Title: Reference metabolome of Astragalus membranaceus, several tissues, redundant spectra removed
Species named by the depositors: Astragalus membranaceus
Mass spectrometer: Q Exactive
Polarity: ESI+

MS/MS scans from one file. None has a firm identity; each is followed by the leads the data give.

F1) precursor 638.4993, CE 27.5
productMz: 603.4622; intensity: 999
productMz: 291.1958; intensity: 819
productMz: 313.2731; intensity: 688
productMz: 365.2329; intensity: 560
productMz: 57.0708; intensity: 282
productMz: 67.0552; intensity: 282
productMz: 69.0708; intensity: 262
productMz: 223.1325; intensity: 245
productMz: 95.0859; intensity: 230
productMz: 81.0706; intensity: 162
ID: Ion formula probably C37H68NO7+.
Peak formulas, by exact mass: m/z 603.4622 C37H63O6+ loss of H2O + NH3; m/z 365.2329 C21H33O5+; m/z 313.2731 C19H37O3+; m/z 291.1958 C18H27O3+; m/z 223.1325 C13H19O3+; m/z 95.0859 C7H11+; m/z 81.0706 C6H9+; m/z 69.0708 C5H9+; m/z 67.0552 C5H7+; m/z 57.0708 C4H9+

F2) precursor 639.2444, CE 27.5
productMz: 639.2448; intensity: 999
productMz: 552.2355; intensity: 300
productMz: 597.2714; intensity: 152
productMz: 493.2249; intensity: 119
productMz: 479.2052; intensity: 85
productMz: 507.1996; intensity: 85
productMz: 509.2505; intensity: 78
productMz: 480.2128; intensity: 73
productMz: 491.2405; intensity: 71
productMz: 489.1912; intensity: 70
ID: Ion formula probably C35H35N4O8+. The call may need more than this one scan.

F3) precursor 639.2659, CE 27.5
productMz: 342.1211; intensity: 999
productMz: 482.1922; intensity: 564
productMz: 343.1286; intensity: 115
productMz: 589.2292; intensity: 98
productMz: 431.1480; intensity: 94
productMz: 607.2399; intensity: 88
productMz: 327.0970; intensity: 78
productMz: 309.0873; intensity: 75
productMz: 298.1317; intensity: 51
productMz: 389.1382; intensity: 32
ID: Candidate ion formulas, none certain: C32H39N4O10+ 0.08.

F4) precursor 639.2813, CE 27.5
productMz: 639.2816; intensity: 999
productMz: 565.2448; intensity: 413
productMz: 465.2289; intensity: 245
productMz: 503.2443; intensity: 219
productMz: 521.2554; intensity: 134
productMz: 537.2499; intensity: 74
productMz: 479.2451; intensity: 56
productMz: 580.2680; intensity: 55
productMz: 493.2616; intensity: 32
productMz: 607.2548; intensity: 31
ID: Ion formula probably C36H39N4O7+.
Peak formulas, by exact mass: m/z 639.2816 C36H39N4O7+ (precursor); m/z 607.2548 C35H35N4O6+ loss of CH4O; m/z 580.2680 C34H36N4O5+•; m/z 565.2448 C33H33N4O5+ loss of C3H6O2; m/z 537.2499 C32H33N4O4+; m/z 493.2616 C31H33N4O2+

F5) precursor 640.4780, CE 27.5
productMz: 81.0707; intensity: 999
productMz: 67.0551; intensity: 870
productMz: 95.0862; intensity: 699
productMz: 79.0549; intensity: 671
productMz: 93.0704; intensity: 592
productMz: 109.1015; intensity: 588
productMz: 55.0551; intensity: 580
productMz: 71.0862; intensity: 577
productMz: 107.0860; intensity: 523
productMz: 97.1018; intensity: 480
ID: Likely formula C36H62O8 ([M+NH4]+, ion C36H66NO8+).
Peak formulas, by exact mass: m/z 109.1015 C8H13+; m/z 107.0860 C8H11+; m/z 97.1018 C7H13+; m/z 95.0862 C7H11+; m/z 93.0704 C7H9+; m/z 81.0707 C6H9+; m/z 79.0549 C6H7+; m/z 71.0862 C5H11+; m/z 67.0551 C5H7+; m/z 55.0551 C4H7+

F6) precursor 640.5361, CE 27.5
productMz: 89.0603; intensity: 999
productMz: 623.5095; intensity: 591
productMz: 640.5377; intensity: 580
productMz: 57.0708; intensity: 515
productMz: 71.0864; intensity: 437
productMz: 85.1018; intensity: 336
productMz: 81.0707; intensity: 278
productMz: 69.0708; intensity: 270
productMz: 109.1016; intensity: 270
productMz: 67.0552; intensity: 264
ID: Likely formula C34H70O9 ([M+NH4]+, ion C34H74NO9+). Likely class: Organooxygen compounds.
Possible structures for C34H70O9 [M+NH4]+ (probability): 0.44 CCCCCCCCCCCCCCCCCCOCCOCCOCCOCCOCCOCCOCCOCCO; 0.04 CCCCCCCCCCOCCCC(CCCCCC)C(CO)OCCOCCOCCOCCOCCOCCO; 0.52 none of these
Peak formulas, by exact mass: m/z 640.5377 C34H74NO9+ (precursor); m/z 623.5095 C34H71O9+ loss of NH3; m/z 109.1016 C8H13+; m/z 85.1018 C6H13+; m/z 81.0707 C6H9+; m/z 71.0864 C5H11+; m/z 69.0708 C5H9+; m/z 67.0552 C5H7+; m/z 57.0708 C4H9+

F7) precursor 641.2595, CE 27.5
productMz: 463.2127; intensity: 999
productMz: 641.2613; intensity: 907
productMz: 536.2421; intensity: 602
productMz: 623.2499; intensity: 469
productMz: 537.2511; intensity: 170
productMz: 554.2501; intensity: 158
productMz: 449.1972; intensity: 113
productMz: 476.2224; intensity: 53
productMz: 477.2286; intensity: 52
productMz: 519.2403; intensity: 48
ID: Ion formula probably C35H37N4O8+. The call may need more than this one scan.
Peak formulas, by exact mass: m/z 641.2613 C35H37N4O8+ (precursor); m/z 623.2499 C35H35N4O7+ loss of H2O; m/z 476.2224 C32H30NO3+

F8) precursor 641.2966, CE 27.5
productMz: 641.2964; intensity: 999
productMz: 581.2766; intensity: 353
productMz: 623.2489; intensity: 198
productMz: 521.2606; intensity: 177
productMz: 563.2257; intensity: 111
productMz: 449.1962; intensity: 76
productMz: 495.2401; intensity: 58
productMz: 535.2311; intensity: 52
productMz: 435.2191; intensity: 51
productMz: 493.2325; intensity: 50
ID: Ion formula probably C36H41N4O7+. Likely class: Tetrapyrroles and derivatives.
Possible structures for C36H40N4O7 [M+H]+ (probability): 0.19 CCC1c2cc3[nH]c4c(c3C)C(=O)C(O)(C(=O)OC)c4c3nc(cc4[nH]c(cc(n2)C1C)c(C(C)=O)c4C)C(C)C3CCC(=O)OC; 0.12 CC(=O)OC(C)C1=C(C)c2cc3[nH]c(cc4[nH]c(cc5nc(cc1n2)C(C)=C5CCC(=O)O)c(CCC(=O)O)c4C)c(C)c3C(C)O; 0.07 CC(=O)OC(C)C1=C(C)c2cc3nc(cc4[nH]c(cc5[nH]c(cc1n2)c(C)c5C(C)O)c(C)c4CCC(=O)O)C(CCC(=O)O)=C3C; 0.62 none of these
Peak formulas, by exact mass: m/z 641.2964 C36H41N4O7+ (precursor); m/z 581.2766 C34H37N4O5+ loss of C2H4O2; m/z 535.2311 C29H33N3O7+•; m/z 495.2401 C30H31N4O3+; m/z 493.2325 C28H33N2O6+; m/z 449.1962 C27H29O6+; m/z 435.2191 C28H27N4O+

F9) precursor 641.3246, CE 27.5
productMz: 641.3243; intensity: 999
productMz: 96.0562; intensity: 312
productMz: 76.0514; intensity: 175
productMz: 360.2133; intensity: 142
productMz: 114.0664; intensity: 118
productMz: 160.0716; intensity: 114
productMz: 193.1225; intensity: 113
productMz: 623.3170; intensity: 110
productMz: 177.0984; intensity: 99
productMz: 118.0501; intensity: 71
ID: Small ions: 118.0501 C4H8NO3+, 114.0664 C4H8N3O+, 96.0562 C4H6N3+.

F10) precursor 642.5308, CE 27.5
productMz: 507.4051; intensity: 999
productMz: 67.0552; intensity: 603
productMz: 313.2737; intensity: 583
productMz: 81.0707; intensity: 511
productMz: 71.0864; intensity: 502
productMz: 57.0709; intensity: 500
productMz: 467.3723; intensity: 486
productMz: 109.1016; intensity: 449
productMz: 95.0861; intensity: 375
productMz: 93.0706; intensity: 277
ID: Small ions: 109.1016 C8H13+, 95.0861 C7H11+, 93.0706 C7H9+.

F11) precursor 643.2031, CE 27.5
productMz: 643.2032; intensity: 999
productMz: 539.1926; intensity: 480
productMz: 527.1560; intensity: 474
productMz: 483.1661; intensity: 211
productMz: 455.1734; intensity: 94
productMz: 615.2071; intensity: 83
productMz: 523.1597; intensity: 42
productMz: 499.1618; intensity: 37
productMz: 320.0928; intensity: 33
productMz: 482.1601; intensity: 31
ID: Candidate ion formulas, none certain: C33H31N4O10+ 0.09.

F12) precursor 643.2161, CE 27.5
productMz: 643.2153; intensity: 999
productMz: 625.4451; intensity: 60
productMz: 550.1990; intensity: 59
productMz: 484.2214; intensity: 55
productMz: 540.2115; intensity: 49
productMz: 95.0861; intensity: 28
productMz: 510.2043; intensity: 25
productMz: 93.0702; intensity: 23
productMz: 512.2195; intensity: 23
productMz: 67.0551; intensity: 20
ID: Small ions: 95.0861 C7H11+, 93.0702 C7H9+.

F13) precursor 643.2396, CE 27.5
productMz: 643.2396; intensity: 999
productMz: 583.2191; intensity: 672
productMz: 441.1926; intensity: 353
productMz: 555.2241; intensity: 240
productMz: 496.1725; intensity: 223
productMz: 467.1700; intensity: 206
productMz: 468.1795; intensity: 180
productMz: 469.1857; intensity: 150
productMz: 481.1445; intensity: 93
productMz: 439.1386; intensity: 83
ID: Likely formula C34H34N4O9 ([M+H]+, ion C34H35N4O9+).
Peak formulas, by exact mass: m/z 643.2396 C34H35N4O9+ (precursor); m/z 583.2191 C32H31N4O7+ loss of C2H4O2; m/z 555.2241 C31H31N4O6+ loss of C3H4O3; m/z 496.1725 C25H26N3O8+; m/z 469.1857 C26H29O8+; m/z 467.1700 C26H27O8+; m/z 439.1386 C24H23O8+

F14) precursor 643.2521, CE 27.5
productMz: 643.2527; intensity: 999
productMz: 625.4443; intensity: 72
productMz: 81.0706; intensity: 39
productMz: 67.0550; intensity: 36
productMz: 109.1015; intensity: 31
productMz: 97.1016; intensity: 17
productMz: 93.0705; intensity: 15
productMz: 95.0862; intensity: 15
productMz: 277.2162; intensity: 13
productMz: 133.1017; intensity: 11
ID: Small ions: 133.1017 C10H13+, 109.1015 C8H13+, 97.1016 C7H13+, 95.0862 C7H11+, 93.0705 C7H9+, 81.0706 C6H9+.

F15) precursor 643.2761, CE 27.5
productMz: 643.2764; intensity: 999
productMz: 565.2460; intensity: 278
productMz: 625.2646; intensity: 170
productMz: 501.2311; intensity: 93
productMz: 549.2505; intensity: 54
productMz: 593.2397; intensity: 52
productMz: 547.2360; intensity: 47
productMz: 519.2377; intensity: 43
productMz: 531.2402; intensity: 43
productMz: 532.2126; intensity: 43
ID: Likely formula C35H38N4O8 ([M+H]+, ion C35H39N4O8+). Likely class: Tetrapyrroles and derivatives.
Possible structures for C35H38N4O8 [M+H]+ (probability): 0.09 Ep-PxB-6, C=CC1=C(C)C(=Cc2[nH]c(C3c4[nH]c(Cc5[nH]c(C=O)c(C)c5CCO)c(C)c4C(=O)C3C(=O)OC)c(CCC(=O)O)c2C)NC1=O; 0.06 COC(=O)C1C(=O)C2=C(C)c3cc4nc(cc5[nH]c(cc6[nH]c(c1c2n3)C(CCC(=O)O)C6C)c(C)c5C(C)O)C(C)C4CC(=O)O (in silico); 0.85 none of these
Peak formulas, by exact mass: m/z 643.2764 C35H39N4O8+ (precursor); m/z 625.2646 C35H37N4O7+ loss of H2O; m/z 593.2397 C34H33N4O6+ loss of CH6O2; m/z 565.2460 C33H33N4O5+ loss of C2H6O3; m/z 547.2360 C33H31N4O4+ loss of C2H8O4; m/z 532.2126 C34H30NO5+; m/z 519.2377 C31H35O7+

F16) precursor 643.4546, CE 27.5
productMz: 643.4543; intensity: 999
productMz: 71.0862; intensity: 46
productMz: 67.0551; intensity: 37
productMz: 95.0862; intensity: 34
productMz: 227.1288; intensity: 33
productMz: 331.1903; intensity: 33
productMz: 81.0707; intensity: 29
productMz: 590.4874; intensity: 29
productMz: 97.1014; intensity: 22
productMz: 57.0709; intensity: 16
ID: Small ions: 97.1014 C7H13+, 95.0862 C7H11+, 71.0862 C5H11+.

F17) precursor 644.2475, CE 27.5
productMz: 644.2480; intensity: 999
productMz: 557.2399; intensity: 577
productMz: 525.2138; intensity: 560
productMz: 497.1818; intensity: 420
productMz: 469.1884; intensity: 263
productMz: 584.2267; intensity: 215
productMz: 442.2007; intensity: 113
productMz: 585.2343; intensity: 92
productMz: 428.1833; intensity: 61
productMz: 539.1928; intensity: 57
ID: Mass differences fit C2H4O2 to 584.2267.

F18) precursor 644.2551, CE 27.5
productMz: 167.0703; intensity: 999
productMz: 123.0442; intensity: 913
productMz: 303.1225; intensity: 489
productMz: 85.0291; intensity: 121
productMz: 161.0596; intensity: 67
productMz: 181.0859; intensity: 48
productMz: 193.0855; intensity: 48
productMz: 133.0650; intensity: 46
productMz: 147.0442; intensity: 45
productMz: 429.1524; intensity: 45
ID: Ion formula probably C29H42NO15+.
Possible structures for C29H38O15 [M+NH4]+ (probability): 0.09 Salicifolioside A, COc1cc(OC2OC(COC3OC(CO)C(O)C(O)C3O)C(O)C(O)C2O)c(OC)c(O)c1C(=O)CCc1ccccc1; 0.04 O=C(CCc1ccc(OC2OC(CO)C(O)C(O)C2O)c(O)c1)CCc1ccc(OC2OC(CO)C(O)C(O)C2O)c(O)c1 (in silico); 0.87 none of these
Peak formulas, by exact mass: m/z 303.1225 C17H19O5+; m/z 193.0855 C11H13O3+; m/z 181.0859 C10H13O3+; m/z 167.0703 C9H11O3+; m/z 161.0596 C10H9O2+; m/z 147.0442 C9H7O2+; m/z 133.0650 C9H9O+; m/z 123.0442 C7H7O2+; m/z 85.0291 C4H5O2+

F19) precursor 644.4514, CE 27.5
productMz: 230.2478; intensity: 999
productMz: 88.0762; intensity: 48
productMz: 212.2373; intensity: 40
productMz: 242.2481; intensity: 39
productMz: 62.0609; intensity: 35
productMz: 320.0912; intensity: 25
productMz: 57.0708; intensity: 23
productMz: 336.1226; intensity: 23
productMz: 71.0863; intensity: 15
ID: Candidate ion formulas, none certain: C38H62NO7+ 0.77. If right, neutral C38H61NO7, [M+H]+. Under C38H62NO7+: main product ions: 230.2478 C14H32NO+, 212.2373 C14H30N+, 88.0762 C4H10NO+.

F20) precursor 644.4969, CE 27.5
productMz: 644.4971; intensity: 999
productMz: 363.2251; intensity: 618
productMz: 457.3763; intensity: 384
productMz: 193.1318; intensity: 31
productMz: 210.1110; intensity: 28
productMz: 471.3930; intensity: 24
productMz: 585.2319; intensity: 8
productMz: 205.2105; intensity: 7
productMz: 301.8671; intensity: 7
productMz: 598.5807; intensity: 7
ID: Likely formula C36H67N3O5 ([M+Na]+, ion C36H67N3NaO5+).
Peak formulas, by exact mass: m/z 644.4971 C36H67N3NaO5+ (precursor); m/z 457.3763 C27H50N2NaO2+; m/z 363.2251 C18H32N2NaO4+; m/z 210.1110 C9H17NNaO3+; m/z 193.1318 C9H18N2NaO+

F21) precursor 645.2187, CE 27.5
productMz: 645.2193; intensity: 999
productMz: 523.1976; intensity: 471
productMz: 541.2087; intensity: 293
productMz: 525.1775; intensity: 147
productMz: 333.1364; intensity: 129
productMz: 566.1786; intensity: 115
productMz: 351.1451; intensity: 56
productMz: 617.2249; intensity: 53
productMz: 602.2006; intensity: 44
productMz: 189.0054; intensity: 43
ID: Candidate ion formulas, none certain: C33H33N4O10+ 0.27; C30H39ClN2NaO10+ 0.12. Mass differences fit CO to 617.2249.

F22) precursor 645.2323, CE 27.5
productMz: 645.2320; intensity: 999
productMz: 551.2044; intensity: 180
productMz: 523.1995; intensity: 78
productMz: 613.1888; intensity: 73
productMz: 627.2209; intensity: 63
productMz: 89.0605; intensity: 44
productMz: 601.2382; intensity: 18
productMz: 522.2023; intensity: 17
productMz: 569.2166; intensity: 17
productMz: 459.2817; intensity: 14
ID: No annotation.

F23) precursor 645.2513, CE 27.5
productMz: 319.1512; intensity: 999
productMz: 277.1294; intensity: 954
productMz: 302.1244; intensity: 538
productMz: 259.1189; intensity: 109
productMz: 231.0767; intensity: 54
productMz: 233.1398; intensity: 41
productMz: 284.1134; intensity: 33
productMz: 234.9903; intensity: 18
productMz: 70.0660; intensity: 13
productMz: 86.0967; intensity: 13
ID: Candidate ion formulas, none certain: C29H45N2O10S2+ 0.22; C28H41N2O15+ 0.12; C27H42N4O12P+ 0.09.

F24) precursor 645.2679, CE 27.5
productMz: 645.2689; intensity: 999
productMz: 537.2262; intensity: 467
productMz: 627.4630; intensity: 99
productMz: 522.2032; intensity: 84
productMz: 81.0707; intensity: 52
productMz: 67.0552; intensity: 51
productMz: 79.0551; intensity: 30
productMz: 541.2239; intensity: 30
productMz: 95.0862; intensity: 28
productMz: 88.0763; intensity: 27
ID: Small ions: 95.0862 C7H11+, 88.0763 C4H10NO+.

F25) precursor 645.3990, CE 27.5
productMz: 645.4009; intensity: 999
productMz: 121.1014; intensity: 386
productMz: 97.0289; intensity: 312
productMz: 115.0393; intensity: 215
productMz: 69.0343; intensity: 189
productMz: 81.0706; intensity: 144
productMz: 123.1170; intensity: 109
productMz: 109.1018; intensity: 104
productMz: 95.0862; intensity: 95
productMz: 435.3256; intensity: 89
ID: Ion formula probably C37H57O9+.
Peak formulas, by exact mass: m/z 645.4009 C37H57O9+ (precursor); m/z 435.3256 C30H43O2+; m/z 123.1170 C9H15+; m/z 121.1014 C9H13+; m/z 115.0393 C5H7O3+; m/z 109.1018 C8H13+; m/z 97.0289 C5H5O2+; m/z 95.0862 C7H11+; m/z 81.0706 C6H9+; m/z 69.0343 C4H5O+

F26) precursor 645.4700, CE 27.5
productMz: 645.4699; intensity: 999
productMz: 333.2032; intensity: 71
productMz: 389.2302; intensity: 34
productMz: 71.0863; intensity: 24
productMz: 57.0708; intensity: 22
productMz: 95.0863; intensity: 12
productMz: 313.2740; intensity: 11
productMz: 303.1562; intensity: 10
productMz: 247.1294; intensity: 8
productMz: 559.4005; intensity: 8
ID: Likely formula C37H66O7 ([M+Na]+, ion C37H66NaO7+).
Peak formulas, by exact mass: m/z 645.4699 C37H66NaO7+ (precursor); m/z 389.2302 C21H34NaO5+; m/z 333.2032 C18H30NaO4+; m/z 313.2740 C19H37O3+; m/z 303.1562 C16H24NaO4+; m/z 95.0863 C7H11+; m/z 71.0863 C5H11+; m/z 57.0708 C4H9+

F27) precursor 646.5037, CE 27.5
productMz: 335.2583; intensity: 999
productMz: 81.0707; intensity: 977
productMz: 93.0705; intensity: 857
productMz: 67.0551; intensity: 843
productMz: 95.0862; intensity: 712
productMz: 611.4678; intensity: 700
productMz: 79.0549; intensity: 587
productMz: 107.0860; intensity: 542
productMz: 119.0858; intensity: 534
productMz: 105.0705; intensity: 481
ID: Ion formula probably C39H68NO6+.
Peak formulas, by exact mass: m/z 611.4678 C39H63O5+ loss of H2O + NH3; m/z 335.2583 C21H35O3+; m/z 119.0858 C9H11+; m/z 107.0860 C8H11+; m/z 105.0705 C8H9+; m/z 95.0862 C7H11+; m/z 93.0705 C7H9+; m/z 81.0707 C6H9+; m/z 79.0549 C6H7+; m/z 67.0551 C5H7+

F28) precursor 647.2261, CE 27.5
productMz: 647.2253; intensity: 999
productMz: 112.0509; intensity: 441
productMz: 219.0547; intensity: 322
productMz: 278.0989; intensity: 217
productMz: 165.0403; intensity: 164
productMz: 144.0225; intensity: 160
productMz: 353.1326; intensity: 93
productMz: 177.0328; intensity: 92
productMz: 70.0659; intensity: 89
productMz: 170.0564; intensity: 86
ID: Small ions: 170.0564 C6H8N3O3+, 112.0509 C4H6N3O+.

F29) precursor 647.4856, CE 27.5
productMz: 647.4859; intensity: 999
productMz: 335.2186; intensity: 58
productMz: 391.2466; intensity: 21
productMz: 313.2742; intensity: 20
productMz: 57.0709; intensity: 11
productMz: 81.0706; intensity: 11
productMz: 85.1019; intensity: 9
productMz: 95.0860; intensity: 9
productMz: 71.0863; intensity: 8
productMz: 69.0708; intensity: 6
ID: Ion formula C37H68NaO7+; adduct and structure open.
Peak formulas, by exact mass: m/z 647.4859 C37H68NaO7+ (precursor); m/z 391.2466 C21H36NaO5+; m/z 313.2742 C19H37O3+; m/z 95.0860 C7H11+; m/z 85.1019 C6H13+; m/z 81.0706 C6H9+; m/z 71.0863 C5H11+; m/z 69.0708 C5H9+; m/z 57.0709 C4H9+

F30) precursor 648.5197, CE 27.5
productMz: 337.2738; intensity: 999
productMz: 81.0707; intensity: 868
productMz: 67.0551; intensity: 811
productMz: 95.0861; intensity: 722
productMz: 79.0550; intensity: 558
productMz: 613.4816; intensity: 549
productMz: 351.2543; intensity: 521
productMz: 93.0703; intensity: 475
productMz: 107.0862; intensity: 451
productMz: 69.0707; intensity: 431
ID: Ion formula probably C39H70NO6+.
Peak formulas, by exact mass: m/z 613.4816 C39H65O5+ loss of H2O + NH3; m/z 351.2543 C21H35O4+; m/z 337.2738 C21H37O3+; m/z 107.0862 C8H11+; m/z 95.0861 C7H11+; m/z 93.0703 C7H9+; m/z 81.0707 C6H9+; m/z 79.0550 C6H7+; m/z 69.0707 C5H9+; m/z 67.0551 C5H7+

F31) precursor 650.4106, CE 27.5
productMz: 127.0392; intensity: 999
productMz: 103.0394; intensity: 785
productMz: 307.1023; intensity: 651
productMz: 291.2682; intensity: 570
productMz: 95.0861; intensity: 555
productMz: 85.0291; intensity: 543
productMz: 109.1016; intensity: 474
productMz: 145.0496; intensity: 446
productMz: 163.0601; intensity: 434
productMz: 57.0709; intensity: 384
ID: Ion formula probably C32H60NO12+.
Peak formulas, by exact mass: m/z 307.1023 C12H19O9+; m/z 291.2682 C20H35O+; m/z 163.0601 C6H11O5+; m/z 145.0496 C6H9O4+; m/z 127.0392 C6H7O3+; m/z 109.1016 C8H13+; m/z 103.0394 C4H7O3+; m/z 95.0861 C7H11+; m/z 85.0291 C4H5O2+; m/z 57.0709 C4H9+

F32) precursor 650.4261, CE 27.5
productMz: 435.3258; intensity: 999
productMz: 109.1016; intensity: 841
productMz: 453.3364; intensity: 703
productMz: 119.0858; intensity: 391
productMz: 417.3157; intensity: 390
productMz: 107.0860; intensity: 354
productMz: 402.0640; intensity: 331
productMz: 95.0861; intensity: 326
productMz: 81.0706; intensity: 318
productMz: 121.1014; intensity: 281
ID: Likely formula C36H56O9 ([M+NH4]+, ion C36H60NO9+).
Peak formulas, by exact mass: m/z 453.3364 C30H45O3+; m/z 121.1014 C9H13+; m/z 119.0858 C9H11+; m/z 109.1016 C8H13+; m/z 107.0860 C8H11+; m/z 95.0861 C7H11+; m/z 81.0706 C6H9+

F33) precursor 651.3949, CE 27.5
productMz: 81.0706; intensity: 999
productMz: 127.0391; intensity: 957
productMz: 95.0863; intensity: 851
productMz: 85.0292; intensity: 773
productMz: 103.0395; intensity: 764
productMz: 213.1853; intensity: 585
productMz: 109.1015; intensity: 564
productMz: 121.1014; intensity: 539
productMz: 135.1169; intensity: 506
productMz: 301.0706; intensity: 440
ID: Likely formula C32H58O13 ([M+H]+, ion C32H59O13+).
Possible structures for C32H58O13 [M+H]+ (probability): 0.15 CCOC(=O)CCCCCCCC=CCCCCCCC(C)OC1OC(CO)C(O)C(O)C1OC1OC(CO)C(O)C(O)C1O; 0.10 CC(CCCCCCC=CCCCCCCCCCC(=O)O)OC1OC(CO)C(O)C(O)C1OC1OC(CO)C(O)C(O)C1O; 0.09 CCOC(=O)CCCCCCCC=CCCCCCCC(C)OC1OC(CO)C(O)C(O)C1(O)C1OC(CO)C(O)C(O)C1O; 0.66 none of these
Peak formulas, by exact mass: m/z 301.0706 C16H13O6+; m/z 213.1853 C13H25O2+; m/z 135.1169 C10H15+; m/z 127.0391 C6H7O3+; m/z 121.1014 C9H13+; m/z 109.1015 C8H13+; m/z 103.0395 C4H7O3+; m/z 95.0863 C7H11+; m/z 85.0292 C4H5O2+; m/z 81.0706 C6H9+

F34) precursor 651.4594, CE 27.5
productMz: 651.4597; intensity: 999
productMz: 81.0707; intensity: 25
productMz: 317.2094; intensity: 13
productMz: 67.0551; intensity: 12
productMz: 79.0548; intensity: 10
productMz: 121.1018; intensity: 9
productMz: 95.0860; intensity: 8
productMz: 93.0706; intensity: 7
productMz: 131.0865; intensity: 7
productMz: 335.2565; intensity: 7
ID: Ion formula probably C39H64NaO6+.
Peak formulas, by exact mass: m/z 651.4597 C39H64NaO6+ (precursor); m/z 335.2565 C19H36NaO3+; m/z 317.2094 C18H30NaO3+; m/z 131.0865 C10H11+; m/z 121.1018 C9H13+; m/z 95.0860 C7H11+; m/z 93.0706 C7H9+; m/z 81.0707 C6H9+; m/z 79.0548 C6H7+; m/z 67.0551 C5H7+
